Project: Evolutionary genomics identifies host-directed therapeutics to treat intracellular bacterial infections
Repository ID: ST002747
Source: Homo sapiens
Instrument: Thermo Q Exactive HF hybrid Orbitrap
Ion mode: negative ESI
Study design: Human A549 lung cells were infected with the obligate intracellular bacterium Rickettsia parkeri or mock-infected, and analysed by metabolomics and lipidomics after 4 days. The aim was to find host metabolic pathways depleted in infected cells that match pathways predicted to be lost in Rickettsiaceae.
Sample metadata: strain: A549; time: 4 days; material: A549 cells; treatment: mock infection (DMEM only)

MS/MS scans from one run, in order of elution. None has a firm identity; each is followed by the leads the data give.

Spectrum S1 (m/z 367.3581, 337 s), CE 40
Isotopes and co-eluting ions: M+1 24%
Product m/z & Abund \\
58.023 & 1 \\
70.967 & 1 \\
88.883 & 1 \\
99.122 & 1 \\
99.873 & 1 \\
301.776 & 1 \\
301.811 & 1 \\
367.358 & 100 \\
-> Ion formula probably C24H47O2-. This scan alone may not settle the call.

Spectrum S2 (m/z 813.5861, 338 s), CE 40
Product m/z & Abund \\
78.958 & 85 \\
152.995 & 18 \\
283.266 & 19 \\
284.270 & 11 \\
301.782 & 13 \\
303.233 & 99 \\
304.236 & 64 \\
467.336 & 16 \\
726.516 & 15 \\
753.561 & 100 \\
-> The ion is C45H83NO9P-. The selected precursor is its M+1 isotope peak.

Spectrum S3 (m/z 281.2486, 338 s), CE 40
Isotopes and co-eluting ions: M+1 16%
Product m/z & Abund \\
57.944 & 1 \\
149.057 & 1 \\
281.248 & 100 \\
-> Ion formula probably C18H33O2-. This scan alone may not settle the call.

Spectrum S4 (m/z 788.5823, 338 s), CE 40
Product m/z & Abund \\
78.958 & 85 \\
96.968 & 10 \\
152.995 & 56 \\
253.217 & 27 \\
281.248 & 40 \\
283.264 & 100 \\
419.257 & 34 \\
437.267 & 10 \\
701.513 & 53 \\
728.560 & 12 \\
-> Ion formula probably C43H83NO9P-. Class: Glycerophospholipids. The spectrum may be mixed.

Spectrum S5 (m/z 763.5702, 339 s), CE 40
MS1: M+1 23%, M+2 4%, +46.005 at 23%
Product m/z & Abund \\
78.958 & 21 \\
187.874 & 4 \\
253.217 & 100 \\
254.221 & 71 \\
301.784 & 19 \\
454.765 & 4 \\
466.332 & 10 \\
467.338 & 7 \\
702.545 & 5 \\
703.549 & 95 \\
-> The ion is C41H81NO9P-. The selected precursor is its M+1 isotope peak.

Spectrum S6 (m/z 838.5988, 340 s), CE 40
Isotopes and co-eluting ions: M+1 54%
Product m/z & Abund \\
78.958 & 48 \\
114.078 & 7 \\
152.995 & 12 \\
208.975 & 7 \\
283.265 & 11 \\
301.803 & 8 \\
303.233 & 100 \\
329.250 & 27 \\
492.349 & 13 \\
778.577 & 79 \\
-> Fragments: 303.233 C20H31O2-, 152.995 C3H6O5P-. Likely the lipid PC O-38:5 (C46H84NO7P, [M+HCOO]-).

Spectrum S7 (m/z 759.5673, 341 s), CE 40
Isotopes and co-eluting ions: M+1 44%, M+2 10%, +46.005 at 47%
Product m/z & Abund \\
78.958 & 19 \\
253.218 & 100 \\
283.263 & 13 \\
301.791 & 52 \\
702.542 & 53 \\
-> Fragment formulas: 702.542 C39H77NO7P-, 253.218 C16H29O2-. A weak lead: SM 34:2;O2, C39H77N2O6P, [M+CH3COO]-.

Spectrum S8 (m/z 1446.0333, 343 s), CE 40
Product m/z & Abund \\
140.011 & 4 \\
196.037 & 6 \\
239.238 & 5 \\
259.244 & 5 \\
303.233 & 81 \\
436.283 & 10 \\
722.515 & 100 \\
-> The ion is C82H147N2O14P2-. This ion alone may not settle the call. Much of the strong signal is not assigned to this ion.
